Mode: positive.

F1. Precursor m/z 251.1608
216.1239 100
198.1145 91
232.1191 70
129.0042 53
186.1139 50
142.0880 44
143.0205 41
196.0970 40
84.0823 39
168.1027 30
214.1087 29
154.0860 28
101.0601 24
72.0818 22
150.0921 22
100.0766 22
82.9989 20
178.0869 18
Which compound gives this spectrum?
Ion C10H23N2O5+, likely [M+H]+ of C10H22N2O5; structure open. A better scan would help confirm this. Estimated probability 0.92. Eluted at 13 s.
Candidates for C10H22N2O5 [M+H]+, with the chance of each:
9% NCCCCNCC(=O)C(O)C(O)C(O)CO (in silico)
6% NCCCCNCC1(O)OCC(O)C(O)C1O (in silico)
3% NCCCCNC(C=O)C(O)C(O)C(O)CO (in silico)
82% none of these
Assigned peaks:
72.0818 = C4H10N+
82.9989 = H3O5+
84.0823 = C5H10N+
100.0766 = C5H10NO+
101.0601 = C5H9O2+
142.0880 = C7H12NO2+
150.0921 = C9H12NO+
168.1027 = C9H14NO2+
186.1139 = C9H16NO3+
198.1145 = C10H16NO3+
216.1239 = C10H18NO4+

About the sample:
Species: Homo sapiens
Acquired on: maXis
Preparation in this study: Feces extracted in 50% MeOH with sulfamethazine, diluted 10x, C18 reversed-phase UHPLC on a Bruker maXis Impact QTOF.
Material: feces
Treatment: no buffer
Extract: 50% methanol
Method: C18 RP-UHPLC, Bruker maXis Impact
Clinical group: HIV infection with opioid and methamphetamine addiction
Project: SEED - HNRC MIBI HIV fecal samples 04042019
